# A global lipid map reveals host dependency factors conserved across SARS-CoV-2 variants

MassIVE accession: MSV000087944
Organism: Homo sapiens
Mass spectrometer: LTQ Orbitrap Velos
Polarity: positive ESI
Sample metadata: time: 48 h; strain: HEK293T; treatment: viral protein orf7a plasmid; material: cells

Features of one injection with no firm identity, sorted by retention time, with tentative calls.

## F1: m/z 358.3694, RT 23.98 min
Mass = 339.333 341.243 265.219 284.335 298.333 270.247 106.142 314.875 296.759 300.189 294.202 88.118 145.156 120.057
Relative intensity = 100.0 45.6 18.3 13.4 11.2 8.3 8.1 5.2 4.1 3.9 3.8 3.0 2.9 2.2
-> Best ion formula, uncertain: C22H48NO2+.

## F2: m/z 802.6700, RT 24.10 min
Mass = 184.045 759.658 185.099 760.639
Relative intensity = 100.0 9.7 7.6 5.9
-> Best ion formula, uncertain: C46H93NO7P+. This scan alone may not settle the call.

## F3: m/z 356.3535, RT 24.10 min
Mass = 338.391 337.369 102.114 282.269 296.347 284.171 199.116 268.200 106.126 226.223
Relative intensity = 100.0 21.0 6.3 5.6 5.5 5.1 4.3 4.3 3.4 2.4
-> Best ion formula, uncertain: C22H46NO2+. Much of the strong signal is not assigned to this ion.

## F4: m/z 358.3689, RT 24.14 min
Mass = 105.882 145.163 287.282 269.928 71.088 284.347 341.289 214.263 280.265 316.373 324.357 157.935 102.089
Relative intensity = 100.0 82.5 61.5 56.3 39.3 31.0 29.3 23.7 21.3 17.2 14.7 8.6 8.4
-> Best ion formula, uncertain: C22H48NO2+.

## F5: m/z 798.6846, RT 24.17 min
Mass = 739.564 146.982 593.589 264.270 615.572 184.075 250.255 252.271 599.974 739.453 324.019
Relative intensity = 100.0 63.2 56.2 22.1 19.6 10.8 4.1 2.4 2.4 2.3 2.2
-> Best ion formula, uncertain: C47H92NO8+. This scan alone may not settle the call.

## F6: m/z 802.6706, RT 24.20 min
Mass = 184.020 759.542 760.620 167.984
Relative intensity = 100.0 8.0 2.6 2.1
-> Best ion formula, uncertain: C46H93NO7P+. This scan alone may not settle the call.

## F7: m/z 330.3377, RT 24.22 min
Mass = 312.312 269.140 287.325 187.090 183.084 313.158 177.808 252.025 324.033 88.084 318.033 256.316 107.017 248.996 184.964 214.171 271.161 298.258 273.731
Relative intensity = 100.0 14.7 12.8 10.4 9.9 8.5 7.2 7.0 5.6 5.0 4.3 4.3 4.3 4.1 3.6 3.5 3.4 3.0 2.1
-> Best ion formula, uncertain: C20H44NO2+. Much of the strong signal is not assigned to this ion.

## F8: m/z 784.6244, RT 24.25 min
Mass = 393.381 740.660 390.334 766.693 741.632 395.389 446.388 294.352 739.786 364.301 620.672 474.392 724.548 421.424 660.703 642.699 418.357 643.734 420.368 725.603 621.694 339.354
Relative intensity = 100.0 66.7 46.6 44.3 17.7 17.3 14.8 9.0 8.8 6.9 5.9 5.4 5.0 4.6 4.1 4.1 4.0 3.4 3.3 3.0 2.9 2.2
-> Best ion formula, uncertain: C45H87NO7P+. Much of the strong signal is not assigned to this ion.

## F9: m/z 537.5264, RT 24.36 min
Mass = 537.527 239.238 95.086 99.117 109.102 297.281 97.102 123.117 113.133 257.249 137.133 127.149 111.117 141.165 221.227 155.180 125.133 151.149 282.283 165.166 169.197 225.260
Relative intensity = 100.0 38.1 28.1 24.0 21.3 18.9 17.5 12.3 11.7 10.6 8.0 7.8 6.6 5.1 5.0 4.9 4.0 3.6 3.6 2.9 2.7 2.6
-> Formula candidates: C35H69O3+ (92% of fragment height). The first would be C35H68O3 as [M+H]+. Under C35H69O3+: fragments: 297.281 C19H37O2+, 257.249 C16H33O2+, 239.238 C16H31O+, 221.227 C16H29+, 169.197 C12H25+, 155.180 C11H23+, 151.149 C11H19+, 141.165 C10H21+, 137.133 C10H17+, 127.149 C9H19+, 125.133 C9H17+, 123.117 C9H15+, 113.133 C8H17+, 111.117 C8H15+, 109.102 C8H13+, 99.117 C7H15+, 97.102 C7H13+, 95.086 C7H11+. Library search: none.

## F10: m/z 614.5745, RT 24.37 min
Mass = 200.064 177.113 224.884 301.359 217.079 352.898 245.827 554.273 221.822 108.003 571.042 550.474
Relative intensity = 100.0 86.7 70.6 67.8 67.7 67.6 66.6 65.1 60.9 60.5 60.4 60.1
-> Best ion formula, uncertain: C37H76NO5+. This scan alone may not settle the call.

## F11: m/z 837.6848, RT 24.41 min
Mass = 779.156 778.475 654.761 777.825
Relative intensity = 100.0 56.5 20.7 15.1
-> The ion is C47H95N2NaO6P+. This scan alone may not settle the call. Much of the strong signal is not assigned to this ion.

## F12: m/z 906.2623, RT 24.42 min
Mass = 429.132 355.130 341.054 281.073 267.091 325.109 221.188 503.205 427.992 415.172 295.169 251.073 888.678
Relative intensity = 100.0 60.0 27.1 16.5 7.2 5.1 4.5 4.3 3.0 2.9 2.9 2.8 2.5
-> Likely siloxane background ion. This scan alone may not settle the call.

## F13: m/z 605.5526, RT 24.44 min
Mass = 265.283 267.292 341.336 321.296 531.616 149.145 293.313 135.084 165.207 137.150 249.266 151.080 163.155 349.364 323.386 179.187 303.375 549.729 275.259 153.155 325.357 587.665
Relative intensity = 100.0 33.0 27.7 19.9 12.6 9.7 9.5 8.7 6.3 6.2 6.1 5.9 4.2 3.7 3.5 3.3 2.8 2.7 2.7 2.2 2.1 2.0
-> Best ion formula, uncertain: C39H73O4+. This scan alone may not settle the call. Much of the strong signal is not assigned to this ion.

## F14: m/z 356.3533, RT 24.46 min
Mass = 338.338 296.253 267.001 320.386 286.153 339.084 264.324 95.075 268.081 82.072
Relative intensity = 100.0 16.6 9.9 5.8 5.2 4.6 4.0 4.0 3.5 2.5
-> Best ion formula, uncertain: C22H46NO2+.

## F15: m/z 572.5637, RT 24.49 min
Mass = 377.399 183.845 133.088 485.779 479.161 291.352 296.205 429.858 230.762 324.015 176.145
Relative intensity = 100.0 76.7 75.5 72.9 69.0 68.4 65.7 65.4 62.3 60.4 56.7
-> Best ion formula, uncertain: C35H74NO4+. This scan alone may not settle the call.

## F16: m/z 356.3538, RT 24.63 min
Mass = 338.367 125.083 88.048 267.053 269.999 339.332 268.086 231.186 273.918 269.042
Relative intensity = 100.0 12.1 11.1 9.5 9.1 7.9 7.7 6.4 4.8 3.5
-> The ion is C22H46NO2+. Much of the strong signal is not assigned to this ion.

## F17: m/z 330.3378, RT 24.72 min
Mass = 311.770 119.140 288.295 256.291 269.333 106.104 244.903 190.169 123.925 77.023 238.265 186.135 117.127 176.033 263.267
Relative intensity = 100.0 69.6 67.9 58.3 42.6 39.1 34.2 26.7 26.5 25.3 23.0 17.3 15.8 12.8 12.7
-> Best ion formula, uncertain: C20H44NO2+. Much of the strong signal is not assigned to this ion.

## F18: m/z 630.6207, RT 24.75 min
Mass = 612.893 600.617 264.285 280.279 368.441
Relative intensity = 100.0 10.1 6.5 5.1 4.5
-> The ion is C42H80NO2+. This scan alone may not settle the call. Much of the strong signal is not assigned to this ion.

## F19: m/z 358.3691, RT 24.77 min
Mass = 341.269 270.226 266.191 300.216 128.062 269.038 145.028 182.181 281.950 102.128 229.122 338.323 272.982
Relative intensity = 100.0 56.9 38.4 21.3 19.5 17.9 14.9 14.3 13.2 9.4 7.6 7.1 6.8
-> The ion is C22H48NO2+. Much of the strong signal is not assigned to this ion.

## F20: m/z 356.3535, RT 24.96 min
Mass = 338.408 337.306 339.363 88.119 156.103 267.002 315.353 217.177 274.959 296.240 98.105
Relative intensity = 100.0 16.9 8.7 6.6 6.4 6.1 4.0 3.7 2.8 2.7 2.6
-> Best ion formula, uncertain: C22H46NO2+. Much of the strong signal is not assigned to this ion.

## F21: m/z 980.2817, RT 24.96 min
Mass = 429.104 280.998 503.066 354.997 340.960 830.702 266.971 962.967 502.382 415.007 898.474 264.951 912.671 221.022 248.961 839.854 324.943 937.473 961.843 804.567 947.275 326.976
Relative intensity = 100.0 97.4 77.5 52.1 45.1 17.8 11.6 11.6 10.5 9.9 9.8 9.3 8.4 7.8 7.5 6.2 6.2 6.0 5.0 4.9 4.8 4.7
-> Likely siloxane background ion. This scan alone may not settle the call.

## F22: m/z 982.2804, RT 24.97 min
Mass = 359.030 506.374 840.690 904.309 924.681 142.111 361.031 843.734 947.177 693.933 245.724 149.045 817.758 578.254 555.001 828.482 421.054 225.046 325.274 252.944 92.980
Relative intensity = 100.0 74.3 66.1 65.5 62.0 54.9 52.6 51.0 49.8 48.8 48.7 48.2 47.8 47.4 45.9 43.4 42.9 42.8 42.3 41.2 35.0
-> Likely siloxane background ion. This scan alone may not settle the call.
